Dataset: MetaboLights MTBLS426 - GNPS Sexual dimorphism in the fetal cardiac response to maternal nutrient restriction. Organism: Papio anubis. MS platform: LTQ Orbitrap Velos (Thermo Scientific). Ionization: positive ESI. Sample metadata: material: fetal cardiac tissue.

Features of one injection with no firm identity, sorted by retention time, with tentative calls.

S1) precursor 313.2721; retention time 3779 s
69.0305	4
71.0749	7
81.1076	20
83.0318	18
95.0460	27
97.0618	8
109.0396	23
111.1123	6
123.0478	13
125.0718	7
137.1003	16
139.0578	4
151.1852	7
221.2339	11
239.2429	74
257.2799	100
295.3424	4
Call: Composition C19H37O3+; not identified further. This scan alone may not settle the call. Some main peaks are unassigned, so the spectrum may be mixed.

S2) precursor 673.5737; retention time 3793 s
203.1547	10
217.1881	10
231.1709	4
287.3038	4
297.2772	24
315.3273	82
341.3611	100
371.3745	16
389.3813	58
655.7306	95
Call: Composition C43H77O5+; not identified further. This scan alone may not settle the call. Some main peaks are unassigned, so the spectrum may be mixed.

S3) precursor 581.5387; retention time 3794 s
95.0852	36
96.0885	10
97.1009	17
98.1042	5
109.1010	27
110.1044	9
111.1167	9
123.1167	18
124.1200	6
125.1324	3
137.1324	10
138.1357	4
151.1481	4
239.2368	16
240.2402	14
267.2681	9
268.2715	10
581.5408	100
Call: Low-mass fragments fit 151.1481 C11H19+, 137.1324 C10H17+, 125.1324 C9H17+, 123.1167 C9H15+, 111.1167 C8H15+, 109.1010 C8H13+, 97.1009 C7H13+, 95.0852 C7H11+. Ranked ion formulas (unconfirmed): C39H69N2O+, score 0.10. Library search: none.

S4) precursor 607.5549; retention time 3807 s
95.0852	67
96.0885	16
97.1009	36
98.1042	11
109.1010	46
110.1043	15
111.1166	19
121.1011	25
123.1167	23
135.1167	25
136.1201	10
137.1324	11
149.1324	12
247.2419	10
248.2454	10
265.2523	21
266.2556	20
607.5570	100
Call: Low-mass fragments fit 149.1324 C11H17+, 137.1324 C10H17+, 135.1167 C10H15+, 123.1167 C9H15+, 121.1011 C9H13+, 111.1166 C8H15+, 109.1010 C8H13+, 97.1009 C7H13+, 95.0852 C7H11+. Ranked ion formulas (unconfirmed): C41H71N2O+, score 0.18. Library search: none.

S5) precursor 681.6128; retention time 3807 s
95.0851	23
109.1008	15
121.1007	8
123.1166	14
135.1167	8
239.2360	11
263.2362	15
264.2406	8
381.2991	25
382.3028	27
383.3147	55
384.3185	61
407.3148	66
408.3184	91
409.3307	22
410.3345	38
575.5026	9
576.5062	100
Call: Low-mass fragments fit 135.1167 C10H15+, 123.1166 C9H15+, 121.1007 C9H13+, 109.1008 C8H13+, 95.0851 C7H11+. Formula: undetermined. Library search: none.

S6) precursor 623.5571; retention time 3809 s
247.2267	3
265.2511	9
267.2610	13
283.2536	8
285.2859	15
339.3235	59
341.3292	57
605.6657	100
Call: Composition C39H75O5+; not identified further. This scan alone may not settle the call. Some main peaks are unassigned, so the spectrum may be mixed.

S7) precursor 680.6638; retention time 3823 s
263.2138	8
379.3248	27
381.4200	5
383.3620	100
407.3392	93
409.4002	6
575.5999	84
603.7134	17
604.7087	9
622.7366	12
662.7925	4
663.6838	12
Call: Ranked ion formulas (unconfirmed): C42H86N3O3+, score 0.13. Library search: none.

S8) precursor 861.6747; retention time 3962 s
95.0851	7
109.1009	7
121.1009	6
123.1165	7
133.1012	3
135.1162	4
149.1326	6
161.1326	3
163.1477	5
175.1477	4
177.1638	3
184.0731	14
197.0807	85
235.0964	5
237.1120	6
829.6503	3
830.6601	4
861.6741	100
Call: Low-mass fragments fit 163.1477 C12H19+, 149.1326 C11H17+, 135.1162 C10H15+, 123.1165 C9H15+, 121.1009 C9H13+, 109.1009 C8H13+, 95.0851 C7H11+. Formula: undetermined. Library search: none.
